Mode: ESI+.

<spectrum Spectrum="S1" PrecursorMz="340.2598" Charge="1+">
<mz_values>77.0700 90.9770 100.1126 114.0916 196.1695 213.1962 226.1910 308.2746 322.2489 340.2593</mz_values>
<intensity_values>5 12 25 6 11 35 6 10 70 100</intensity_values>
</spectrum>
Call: Ion C18H34N3O3+, likely [M+H]+ of C18H33N3O3; structure open. Estimated probability 0.88. Observed at 3.3 min.
Possible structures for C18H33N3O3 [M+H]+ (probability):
0.17 O=C1CCCCCNC(=O)CCCCC(=O)NCCCCCCN1 (in silico)
0.12 O=C1CCCCCNC(=O)CCCCCNC(=O)CCCCCN1
0.71 something else
Peak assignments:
100.1126: C6H14N+
114.0916: C6H12NO+
196.1695: C12H22NO+ loss of C6H12N2O2
213.1962: C12H25N2O+ loss of C6H9NO2
226.1910: C12H24N3O+ loss of C6H10O2
322.2489: C18H32N3O2+ loss of H2O
340.2593: C18H34N3O3+ precursor

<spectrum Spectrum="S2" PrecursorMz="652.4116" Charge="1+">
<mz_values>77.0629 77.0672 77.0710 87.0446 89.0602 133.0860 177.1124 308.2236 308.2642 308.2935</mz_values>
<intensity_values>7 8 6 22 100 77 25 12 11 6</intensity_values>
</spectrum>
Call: Likely HO-PEG14-OH, OCCOCCOCCOCCOCCOCCOCCOCCOCCOCCOCCOCCOCCOCCO (C28H58O15, [M+NH4]+). Likely class: Organooxygen compounds. Estimated probability 0.82. Observed at 3.7 min.
Possible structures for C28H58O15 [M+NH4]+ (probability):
0.82 HO-PEG14-OH, OCCOCCOCCOCCOCCOCCOCCOCCOCCOCCOCCOCCOCCOCCO
0.18 something else
Peak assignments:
87.0446: C4H7O2+
89.0602: C4H9O2+ (piece *CCOCCO)
133.0860: C6H13O3+ (piece *CCOCCOCCO)
177.1124: C8H17O4+ (piece *CCOCCOCCOCCO)
308.2236: C18H30NO3+

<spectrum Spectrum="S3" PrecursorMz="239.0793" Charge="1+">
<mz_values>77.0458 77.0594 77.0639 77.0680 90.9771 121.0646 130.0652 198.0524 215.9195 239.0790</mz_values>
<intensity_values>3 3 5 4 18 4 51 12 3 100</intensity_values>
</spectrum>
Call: Tentatively N-Acetyl-beta-oxotryptamine, CC(=O)NCC(=O)c1c[nH]c2ccccc12 (C12H12N2O2, [M+Na]+). This ion alone may not settle the call. Estimated probability 0.66. Observed at 3.7 min.
Peak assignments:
121.0646: C8H9O+ loss of C4H3N2NaO
130.0652: C9H8N+ loss of C3H4NNaO2
198.0524: C10H9NNaO2+ loss of C2H3N
239.0790: C12H12N2NaO2+ precursor

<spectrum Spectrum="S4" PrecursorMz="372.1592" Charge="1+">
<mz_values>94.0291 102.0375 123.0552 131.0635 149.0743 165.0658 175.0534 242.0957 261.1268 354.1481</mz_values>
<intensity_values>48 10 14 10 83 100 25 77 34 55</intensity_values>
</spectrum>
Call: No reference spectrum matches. Ranked ion formulas (unconfirmed): C16H26N3O5S+, score 0.76. The first would be C16H25N3O5S as [M+H]+. Assuming C16H26N3O5S+: fragments: 354.1481 C16H24N3O4S+, 261.1268 C11H21N2O3S+, 242.0957 C10H16N3O2S+, 175.0534 C6H11N2O2S+, 165.0658 C8H9N2O2+, 149.0743 C5H13N2OS+, 131.0635 C5H11N2S+, 123.0552 C6H7N2O+, 102.0375 C4H8NS+, 94.0291 C5H4NO+. Observed at 4.0 min.

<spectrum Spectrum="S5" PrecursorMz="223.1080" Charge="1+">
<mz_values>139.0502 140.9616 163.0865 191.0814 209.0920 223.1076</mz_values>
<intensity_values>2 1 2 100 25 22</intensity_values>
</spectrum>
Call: Ion C11H15N2O3+, likely [M+H]+ of C11H14N2O3; structure open. Estimated probability 0.88. Observed at 4.4 min.
Peak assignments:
191.0814: C10H11N2O2+ loss of CH4O
209.0920: C10H13N2O3+ loss of CH2
223.1076: C11H15N2O3+ precursor

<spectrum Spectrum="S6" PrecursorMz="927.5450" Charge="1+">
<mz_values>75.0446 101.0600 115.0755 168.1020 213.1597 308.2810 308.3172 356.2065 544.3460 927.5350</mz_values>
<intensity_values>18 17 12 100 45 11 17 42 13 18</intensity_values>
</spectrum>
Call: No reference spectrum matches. Formula: undetermined. Small ions: 101.0600 C5H9O2+, 75.0446 C3H7O2+. Observed at 4.5 min.

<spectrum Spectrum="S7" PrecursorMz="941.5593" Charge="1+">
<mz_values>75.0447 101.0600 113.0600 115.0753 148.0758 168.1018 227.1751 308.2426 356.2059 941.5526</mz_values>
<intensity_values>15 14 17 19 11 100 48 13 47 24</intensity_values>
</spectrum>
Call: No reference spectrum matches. Formula: undetermined. Small ions: 113.0600 C6H9O2+, 101.0600 C5H9O2+, 75.0447 C3H7O2+. Observed at 4.6 min.

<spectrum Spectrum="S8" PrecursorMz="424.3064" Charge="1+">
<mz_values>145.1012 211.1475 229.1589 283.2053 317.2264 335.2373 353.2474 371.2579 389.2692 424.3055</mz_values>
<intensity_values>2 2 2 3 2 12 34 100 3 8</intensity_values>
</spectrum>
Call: [M+NH4]+ of C24H38O5; probably 3-Dehydrocholic acid, CC(CCC(=O)O)C1CCC2C3C(O)CC4CC(=O)CCC4(C)C3CC(O)C12C or a near isomer. Estimated probability 0.87. Observed at 6.0 min.
Possible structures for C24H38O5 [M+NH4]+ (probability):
0.29 3-Dehydrocholic acid, CC(CCC(=O)O)C1CCC2C3C(O)CC4CC(=O)CCC4(C)C3CC(O)C12C
0.71 something else
Peak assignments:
335.2373: C24H31O+ loss of H11NO4
353.2474: C24H33O2+ loss of H9NO3
371.2579: C24H35O3+ loss of 2 H2O + NH3
424.3055: C24H42NO5+ precursor

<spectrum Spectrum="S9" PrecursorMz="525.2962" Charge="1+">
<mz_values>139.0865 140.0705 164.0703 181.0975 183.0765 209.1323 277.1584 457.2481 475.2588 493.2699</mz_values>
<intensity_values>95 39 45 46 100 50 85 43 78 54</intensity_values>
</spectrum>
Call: Ion C30H41N2O6+, likely [M+H]+ of C30H40N2O6; structure open. Likely class: Prenol lipids. Estimated probability 0.85. Observed at 6.3 min.
Possible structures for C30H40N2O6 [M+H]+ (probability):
0.11 Ikarugamycin epoxide, COC(C)C1C(C)CC2C3CC4C=CC(=O)C5=C(O)C(CCCNC(=O)C=CCC4C2C2OC2C31)NC5=O
0.08 COC(C)C1C(C)CC2C3CC4C=CC(=O)C56CC(CCNC(=O)C=CCC4C3C3OC3C21)C(NC5=O)O6
0.05 COC(C)C1C(C)CC2C3CC4C=CC(=O)C5=C(O)C(CCCNC(=O)C=CCC4C3C3OC3C21)NC5=O (in silico)
0.76 something else
Peak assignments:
139.0865: C7H11N2O+
140.0705: C7H10NO2+
164.0703: C9H10NO2+
181.0975: C9H13N2O2+
183.0765: C8H11N2O3+
209.1323: C16H17+
277.1584: C20H21O+
457.2481: C29H33N2O3+ loss of CH8O3
475.2588: C29H35N2O4+ loss of CH6O2
493.2699: C29H37N2O5+ loss of CH4O

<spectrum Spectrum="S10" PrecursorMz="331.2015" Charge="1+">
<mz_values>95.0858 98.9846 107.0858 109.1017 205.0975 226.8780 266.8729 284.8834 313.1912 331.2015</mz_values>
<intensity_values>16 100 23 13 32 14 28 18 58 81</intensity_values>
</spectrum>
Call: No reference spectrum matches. Formula: undetermined. Precursor loses H2O to 313.1912. Small ions: 109.1017 C8H13+, 107.0858 C8H11+, 95.0858 C7H11+. Observed at 6.4 min.

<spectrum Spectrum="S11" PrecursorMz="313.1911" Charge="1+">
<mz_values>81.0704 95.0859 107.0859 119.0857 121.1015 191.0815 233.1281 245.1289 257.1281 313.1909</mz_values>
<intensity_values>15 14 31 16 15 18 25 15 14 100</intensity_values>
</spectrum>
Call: Ion formula probably C19H25N2O2+. Estimated probability 0.54. Observed at 6.4 min.
Peak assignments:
81.0704: C6H9+
95.0859: C7H11+
107.0859: C8H11+
119.0857: C9H11+ loss of C10H14N2O2
121.1015: C9H13+ loss of C10H12N2O2
191.0815: C10H11N2O2+ loss of C9H14
233.1281: C13H17N2O2+ loss of C6H8
245.1289: C14H17N2O2+ loss of C5H8
257.1281: C15H17N2O2+ loss of C4H8
313.1909: C19H25N2O2+ precursor

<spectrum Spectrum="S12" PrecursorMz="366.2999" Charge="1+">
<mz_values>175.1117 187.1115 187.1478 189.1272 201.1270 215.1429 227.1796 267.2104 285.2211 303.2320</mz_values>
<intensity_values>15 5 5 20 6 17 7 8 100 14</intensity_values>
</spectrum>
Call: Ion formula probably C22H40NO3+. Estimated probability 0.82. Observed at 6.6 min.
Peak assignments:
175.1117: C12H15O+ loss of C10H25NO2
187.1115: C13H15O+ loss of C9H25NO2
187.1478: C14H19+ loss of C8H21NO3
189.1272: C13H17O+ loss of C9H23NO2
201.1270: C14H17O+ loss of C8H23NO2
267.2104: C20H27+ loss of C2H13NO3
285.2211: C20H29O+ loss of C2H11NO2
303.2320: C20H31O2+ loss of C2H9NO

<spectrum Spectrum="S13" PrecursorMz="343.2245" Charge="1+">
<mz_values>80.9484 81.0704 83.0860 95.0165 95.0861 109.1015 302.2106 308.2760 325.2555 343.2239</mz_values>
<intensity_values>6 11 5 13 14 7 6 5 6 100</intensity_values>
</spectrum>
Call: Ion formula probably C20H32NaO3+. Observed at 6.6 min.

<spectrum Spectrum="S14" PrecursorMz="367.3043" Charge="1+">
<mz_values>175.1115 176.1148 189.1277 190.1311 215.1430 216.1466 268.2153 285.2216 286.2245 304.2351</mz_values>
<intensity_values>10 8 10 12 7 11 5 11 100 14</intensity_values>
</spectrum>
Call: Ion formula probably C22H40NO3+. The selected precursor is its M+1 isotope peak. Observed at 6.6 min.

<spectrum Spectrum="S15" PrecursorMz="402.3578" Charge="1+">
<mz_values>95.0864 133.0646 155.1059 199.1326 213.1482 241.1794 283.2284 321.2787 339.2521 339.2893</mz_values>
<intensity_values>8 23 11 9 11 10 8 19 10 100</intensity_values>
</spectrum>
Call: Ion formula probably C23H48NO4+. Estimated probability 0.82. Observed at 6.7 min.
Possible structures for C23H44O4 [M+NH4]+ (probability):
0.39 diethyl 2-hexadecylpropanedioate, CCCCCCCCCCCCCCCCC(C(=O)OCC)C(=O)OCC
0.04 diethyl 3-methyloctadecanedioate, CCOC(=O)CCCCCCCCCCCCCCC(C)CC(=O)OCC
0.57 something else
Peak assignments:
95.0864: C7H11+
133.0646: C9H9O+
199.1326: C11H19O3+
213.1482: C12H21O3+ loss of C11H27NO
321.2787: C21H37O2+ loss of C2H11NO2
339.2893: C21H39O3+ loss of C2H9NO

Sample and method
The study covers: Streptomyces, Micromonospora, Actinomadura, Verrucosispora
Mass spectrometer: Q Exactive
Preparation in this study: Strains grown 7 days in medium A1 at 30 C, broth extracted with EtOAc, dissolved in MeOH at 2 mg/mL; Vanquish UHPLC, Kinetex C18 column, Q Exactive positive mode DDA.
Extract: ethyl acetate
Time: 7 days
Method: Q Exactive, C18, positive mode
Strain: PTE-046
Medium: medium A1
Material: bacterial culture crude extract
Project: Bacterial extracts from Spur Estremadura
